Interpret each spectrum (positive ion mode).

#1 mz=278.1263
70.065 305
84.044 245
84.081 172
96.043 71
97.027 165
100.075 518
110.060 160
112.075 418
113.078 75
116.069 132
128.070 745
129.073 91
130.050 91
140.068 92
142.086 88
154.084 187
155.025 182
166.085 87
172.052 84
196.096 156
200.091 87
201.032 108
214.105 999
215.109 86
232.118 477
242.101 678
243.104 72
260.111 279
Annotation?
Best ion formula, uncertain: C11H20NO7+. (p = 0.67). RT 0.3 min.
Fragment ions: 70.065 C4H8N+ | 84.044 C4H6NO+ | 84.081 C5H10N+ | 96.043 C5H6NO+ | 97.027 C5H5O2+ | 100.075 C5H10NO+ | 110.060 C6H8NO+ | 112.075 C6H10NO+ | 116.069 C5H10NO2+ | 128.070 C6H10NO2+ | 130.050 C5H8NO3+ | 142.086 C7H12NO2+ | 166.085 C9H12NO2+ | 196.096 C10H14NO3+ loss of CH6O4 | 200.091 C9H14NO4+ loss of C2H6O3 | 214.105 C10H16NO4+ loss of CH2O2 + H2O | 232.118 C10H18NO5+ loss of CH2O2 | 242.101 C11H16NO5+ loss of 2 H2O | 260.111 C11H18NO6+ loss of H2O
Chance of each structure for C11H19NO7 [M+H]+: O=C(CN1CCCC1C(=O)O)C(O)C(O)C(O)CO, p=16% | O=C(O)C1CCCN1CC1(O)OCC(O)C(O)C1O, p=12% | N-(1-Deoxy-1-fructosyl)proline, O=C(O)C1CCCN1CC1(O)OC(CO)C(O)C1O, p=8% | none of these, p=64%

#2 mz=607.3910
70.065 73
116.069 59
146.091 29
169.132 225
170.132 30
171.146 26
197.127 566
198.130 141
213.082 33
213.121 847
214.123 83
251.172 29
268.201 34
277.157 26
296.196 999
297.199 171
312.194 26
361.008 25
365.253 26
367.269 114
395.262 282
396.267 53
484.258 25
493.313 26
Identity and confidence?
Tentatively CC(C)C(NC(=O)C1CCCN1)C(=O)NC(C(=O)NC(C(=O)N1CCCC1C(=O)N1CCCC1C(=O)O)C(C)C)C(C)C or a related isomer (C30H50N6O7, [M+H]+). Class: Polypeptides. (p = 0.64). RT 3.3 min.
Fragment ions: 70.065 C4H8N+
Chance of each structure for C30H50N6O7 [M+H]+: CC(C)C(NC(=O)C1CCCN1)C(=O)NC(C(=O)NC(C(=O)N1CCCC1C(=O)N1CCCC1C(=O)O)C(C)C)C(C)C, p=64% | CC(C)C(N)C(=O)N1CCCC1C(=O)NC(C(=O)NC(C(=O)N1CCCC1C(=O)N1CCCC1C(=O)O)C(C)C)C(C)C (in silico), p=4% | none of these, p=32%

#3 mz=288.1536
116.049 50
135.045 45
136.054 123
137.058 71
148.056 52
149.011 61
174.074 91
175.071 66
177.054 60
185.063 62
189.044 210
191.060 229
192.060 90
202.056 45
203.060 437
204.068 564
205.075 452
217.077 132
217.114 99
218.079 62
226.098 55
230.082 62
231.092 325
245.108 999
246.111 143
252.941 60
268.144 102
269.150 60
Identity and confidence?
Likely 1-cyclopropyl-6-fluoro-7-piperazin-1-ylquinolin-4-one, O=c1ccn(C2CC2)c2cc(N3CCNCC3)c(F)cc12 (C16H18FN3O, [M+H]+). (p = 0.73). RT 3.4 min.
Fragment ions: 136.054 C8H7FN+ | 148.056 C9H7FN+ | 189.044 C10H6FN2O+ loss of C6H13N | 191.060 C10H8FN2O+ loss of C6H11N | 203.060 C11H8FN2O+ loss of C5H11N | 205.075 C11H10FN2O+ loss of C5H9N | 217.077 C12H10FN2O+ loss of C4H9N | 217.114 C13H14FN2+ loss of C3H5NO | 226.098 C13H12N3O+ loss of C3H7F | 231.092 C13H12FN2O+ loss of C3H7N | 245.108 C14H14FN2O+ loss of C2H5N | 268.144 C16H18N3O+ loss of HF
Chance of each structure for C16H18FN3O [M+H]+: 1-cyclopropyl-6-fluoro-7-piperazin-1-ylquinolin-4-one, O=c1ccn(C2CC2)c2cc(N3CCNCC3)c(F)cc12, p=73% | none of these, p=27%

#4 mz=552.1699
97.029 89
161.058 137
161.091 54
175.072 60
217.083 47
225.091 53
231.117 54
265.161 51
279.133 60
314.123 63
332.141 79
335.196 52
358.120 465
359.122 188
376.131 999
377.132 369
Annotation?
Best ion formula, uncertain: C24H27FN3O11+. (p = 0.53). RT 4.1 min.
Fragment ions: 161.091 C6H13N2O3+ | 175.072 C6H11N2O4+ | 376.131 C18H19FN3O5+

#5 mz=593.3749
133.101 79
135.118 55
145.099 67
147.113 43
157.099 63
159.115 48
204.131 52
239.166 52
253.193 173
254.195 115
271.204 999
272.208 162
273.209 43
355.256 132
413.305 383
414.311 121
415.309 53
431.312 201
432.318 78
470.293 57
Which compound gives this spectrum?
Tentatively CC1C2C(CC3C4CC=C5CC(O)CCC5(C)C4CCC32C)OC12CCC(C)(COC1OC(CO)C(O)C(O)C1O)O2 or a related isomer (C33H52O9, [M+H]+). Class: Steroids and steroid derivatives. (p = 0.50). RT 4.6 min.
Fragment ions: 133.101 C10H13+ | 135.118 C10H15+ | 145.099 C11H13+ | 157.099 C12H13+ | 239.166 C14H23O3+ | 253.193 C19H25+ | 271.204 C19H27O+ | 413.305 C27H41O3+ | 431.312 C27H43O4+

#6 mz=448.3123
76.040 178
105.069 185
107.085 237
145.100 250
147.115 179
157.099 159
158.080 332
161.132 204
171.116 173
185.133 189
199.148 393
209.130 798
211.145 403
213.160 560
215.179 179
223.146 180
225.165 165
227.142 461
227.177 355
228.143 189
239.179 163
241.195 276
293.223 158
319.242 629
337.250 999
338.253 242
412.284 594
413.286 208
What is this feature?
[M+H-H2O]+ of C26H43NO6; best candidate, uncertain: glycocholic acid, CC(CCC(=O)NCC(=O)O)C1CCC2C3C(O)CC4CC(O)CCC4(C)C3CC(O)C12C. Class: Steroids and steroid derivatives. (p = 0.58). RT 5.0 min.
Fragment ions: 76.040 C2H6NO2+ | 105.069 C8H9+ | 107.085 C8H11+ | 145.100 C11H13+ | 147.115 C11H15+ | 158.080 C7H12NO3+ | 161.132 C12H17+ | 171.116 C13H15+ | 185.133 C14H17+ | 199.148 C15H19+ | 209.130 C16H17+ | 215.179 C16H23+ | 223.146 C17H19+ | 225.165 C17H21+ | 227.142 C16H19O+ | 227.177 C17H23+ | 239.179 C18H23+ | 241.195 C18H25+ | 319.242 C24H31+ | 337.250 C24H33O+ | 412.284 C26H38NO3+ loss of 2 H2O
Chance of each structure for C26H43NO6 [M+H-H2O]+: glycocholic acid, CC(CCC(=O)NCC(=O)O)C1CCC2C3C(O)CC4CC(O)CCC4(C)C3CC(O)C12C, p=58% | CC(CCC(=O)NCC(=O)O)C1CCC2C3(O)CCC4CC(O)CCC4(C)C3CC(O)C12C, p=5% | none of these, p=37%

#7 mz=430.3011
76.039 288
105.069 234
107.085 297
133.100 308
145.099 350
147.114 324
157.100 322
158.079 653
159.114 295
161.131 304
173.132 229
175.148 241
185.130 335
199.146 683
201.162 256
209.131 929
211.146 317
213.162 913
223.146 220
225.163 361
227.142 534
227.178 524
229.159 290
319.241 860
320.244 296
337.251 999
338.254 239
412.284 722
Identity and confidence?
[M+H-2H2O]+ of C26H43NO6; best candidate, uncertain: glycocholic acid, CC(CCC(=O)NCC(=O)O)C1CCC2C3C(O)CC4CC(O)CCC4(C)C3CC(O)C12C. (p = 0.67). RT 5.0 min.
Fragment ions: 76.039 C2H6NO2+ | 105.069 C8H9+ | 107.085 C8H11+ | 133.100 C10H13+ | 157.100 C12H13+ | 158.079 C7H12NO3+ | 161.131 C12H17+ | 173.132 C13H17+ | 175.148 C13H19+ | 199.146 C15H19+ | 201.162 C15H21+ | 209.131 C16H17+ | 211.146 C16H19+ | 213.162 C16H21+ | 223.146 C17H19+ | 225.163 C17H21+ | 227.142 C16H19O+ | 227.178 C17H23+ | 229.159 C16H21O+ | 319.241 C24H31+ | 337.251 C24H33O+ loss of C2H7NO3 | 412.284 C26H38NO3+ loss of H2O
Chance of each structure for C26H43NO6 [M+H-2H2O]+: glycocholic acid, CC(CCC(=O)NCC(=O)O)C1CCC2C3C(O)CC4CC(O)CCC4(C)C3CC(O)C12C, p=67% | CC(CCC(=O)NCC(=O)O)C1CCC2C3(O)CCC4CC(O)CCC4(C)C3CC(O)C12C, p=7% | none of these, p=26%

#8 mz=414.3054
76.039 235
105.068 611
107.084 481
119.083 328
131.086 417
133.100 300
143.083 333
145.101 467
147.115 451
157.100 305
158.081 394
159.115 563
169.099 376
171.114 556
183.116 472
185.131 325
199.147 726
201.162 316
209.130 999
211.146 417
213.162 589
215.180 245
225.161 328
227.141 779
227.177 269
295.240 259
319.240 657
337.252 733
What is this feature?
C26H40NO3+; most likely C26H43NO5 as [M+H-2H2O]+. No structure assigned. (p = 0.74). RT 5.0 min.
Fragment ions: 76.039 C2H6NO2+ | 105.068 C8H9+ | 107.084 C8H11+ | 131.086 C10H11+ | 133.100 C10H13+ | 145.101 C11H13+ | 147.115 C11H15+ | 157.100 C12H13+ | 158.081 C7H12NO3+ | 159.115 C12H15+ | 183.116 C14H15+ | 185.131 C14H17+ | 199.147 C15H19+ | 201.162 C15H21+ | 209.130 C16H17+ | 211.146 C16H19+ | 213.162 C16H21+ | 215.180 C16H23+ | 225.161 C17H21+ | 227.141 C16H19O+ | 227.177 C17H23+ | 295.240 C22H31+ | 319.240 C24H31+ loss of C2H9NO3 | 337.252 C24H33O+ loss of C2H7NO2

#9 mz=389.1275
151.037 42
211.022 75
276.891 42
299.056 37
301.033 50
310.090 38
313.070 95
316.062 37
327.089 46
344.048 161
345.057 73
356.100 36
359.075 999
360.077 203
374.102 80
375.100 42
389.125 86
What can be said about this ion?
Best ion formula, uncertain: C20H21O8+. (p = 0.80). RT 5.1 min.
Fragment ions: 211.022 C9H7O6+ | 301.033 C15H9O7+ loss of C5H12O | 313.070 C17H13O6+ loss of C3H8O2 | 327.089 C18H15O6+ loss of C2H6O2 | 345.057 C17H13O8+ loss of C3H8 | 359.075 C18H15O8+ loss of C2H6 | 389.125 C20H21O8+ precursor
Chance of each structure for C20H20O8 [M+H]+: 3'-Demethylnobiletin, COc1ccc(-c2cc(=O)c3c(OC)c(OC)c(OC)c(OC)c3o2)cc1O, p=6% | 5-Demethylnobiletin, COc1ccc(-c2cc(=O)c3c(O)c(OC)c(OC)c(OC)c3o2)cc1OC, p=6% | none of these, p=88%

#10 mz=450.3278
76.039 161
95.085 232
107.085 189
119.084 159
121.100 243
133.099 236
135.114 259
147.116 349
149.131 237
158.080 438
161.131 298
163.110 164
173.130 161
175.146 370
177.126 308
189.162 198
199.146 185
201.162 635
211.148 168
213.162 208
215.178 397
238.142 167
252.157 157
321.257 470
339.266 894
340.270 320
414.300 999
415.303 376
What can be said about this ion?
Likely Glycoursodeoxycholic acid, CC(CCC(=O)NCC(=O)O)C1CCC2C3C(O)CC4CC(O)CCC4(C)C3CCC12C (C26H43NO5, [M+H]+). Class: Steroids and steroid derivatives. (p = 0.83). RT 5.5 min.
Fragment ions: 76.039 C2H6NO2+ | 95.085 C7H11+ | 107.085 C8H11+ | 119.084 C9H11+ | 121.100 C9H13+ | 147.116 C11H15+ | 149.131 C11H17+ | 158.080 C7H12NO3+ (piece *C(C)CCC(=O)NCC(=O)O) | 161.131 C12H17+ | 163.110 C11H15O+ | 175.146 C13H19+ | 177.126 C12H17O+ | 189.162 C14H21+ | 199.146 C15H19+ | 201.162 C15H21+ | 211.148 C16H19+ | 213.162 C16H21+ | 215.178 C16H23+ | 238.142 C13H20NO3+ | 252.157 C14H22NO3+ | 321.257 C24H33+ | 339.266 C24H35O+ | 414.300 C26H40NO3+ loss of 2 H2O
Chance of each structure for C26H43NO5 [M+H]+: Glycoursodeoxycholic acid, CC(CCC(=O)NCC(=O)O)C1CCC2C3C(O)CC4CC(O)CCC4(C)C3CCC12C, p=83% | glycodeoxycholic acid, CC(CCC(=O)NCC(=O)O)C1CCC2C3CCC4CC(O)CCC4(C)C3CC(O)C12C, p=3% | none of these, p=14%

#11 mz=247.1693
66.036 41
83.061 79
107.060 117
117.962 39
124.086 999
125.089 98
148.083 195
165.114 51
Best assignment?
Best ion formula, uncertain: C12H19N6+. (p = 0.74). RT 9.6 min.
Fragment ions: 66.036 C4H4N+ | 83.061 C4H7N2+ | 107.060 C6H7N2+ | 124.086 C6H10N3+ | 165.114 C8H13N4+ loss of C4H6N2

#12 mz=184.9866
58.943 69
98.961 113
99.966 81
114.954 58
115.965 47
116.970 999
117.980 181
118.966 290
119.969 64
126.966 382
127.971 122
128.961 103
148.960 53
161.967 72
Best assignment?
Likely inorganic or metal-containing ion. (p = 0.80). RT 10.3 min.

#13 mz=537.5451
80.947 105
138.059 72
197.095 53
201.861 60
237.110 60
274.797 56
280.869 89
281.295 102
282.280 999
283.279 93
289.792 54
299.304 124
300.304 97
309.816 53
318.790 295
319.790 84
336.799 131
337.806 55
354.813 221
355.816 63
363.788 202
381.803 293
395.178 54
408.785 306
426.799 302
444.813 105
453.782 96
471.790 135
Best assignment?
Likely inorganic or metal-containing ion. (p = 0.80). RT 10.9 min.

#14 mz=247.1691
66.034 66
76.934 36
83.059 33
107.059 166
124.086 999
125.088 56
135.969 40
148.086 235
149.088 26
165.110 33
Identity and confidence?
Best ion formula, uncertain: C12H19N6+. (p = 0.74). RT 11.1 min.
Fragment ions: 66.034 C4H4N+ | 107.059 C6H7N2+ | 124.086 C6H10N3+ | 148.086 C8H10N3+ loss of C4H9N3

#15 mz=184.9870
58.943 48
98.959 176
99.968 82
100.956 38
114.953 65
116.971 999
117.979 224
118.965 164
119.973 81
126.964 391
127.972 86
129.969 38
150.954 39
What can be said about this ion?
Likely inorganic or metal-containing ion. (p = 0.80). RT 11.4 min.

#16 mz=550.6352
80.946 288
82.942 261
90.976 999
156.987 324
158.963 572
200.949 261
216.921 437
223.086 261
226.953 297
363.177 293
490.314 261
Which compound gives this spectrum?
Best ion formula, uncertain: C38H80N+. This scan alone may not settle the call. RT 12.7 min.

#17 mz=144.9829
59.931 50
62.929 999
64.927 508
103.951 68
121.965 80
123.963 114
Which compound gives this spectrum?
Likely inorganic or metal-containing ion. (p = 0.80). RT 13.0 min.

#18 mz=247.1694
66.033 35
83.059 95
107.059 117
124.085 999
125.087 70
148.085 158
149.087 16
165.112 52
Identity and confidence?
Best ion formula, uncertain: C12H19N6+. (p = 0.74). RT 13.1 min.
Fragment ions: 83.059 C4H7N2+ | 107.059 C6H7N2+ | 124.085 C6H10N3+ | 165.112 C8H13N4+ loss of C4H6N2

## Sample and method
Sample origin: Homo sapiens
MS platform: maXis
Preparation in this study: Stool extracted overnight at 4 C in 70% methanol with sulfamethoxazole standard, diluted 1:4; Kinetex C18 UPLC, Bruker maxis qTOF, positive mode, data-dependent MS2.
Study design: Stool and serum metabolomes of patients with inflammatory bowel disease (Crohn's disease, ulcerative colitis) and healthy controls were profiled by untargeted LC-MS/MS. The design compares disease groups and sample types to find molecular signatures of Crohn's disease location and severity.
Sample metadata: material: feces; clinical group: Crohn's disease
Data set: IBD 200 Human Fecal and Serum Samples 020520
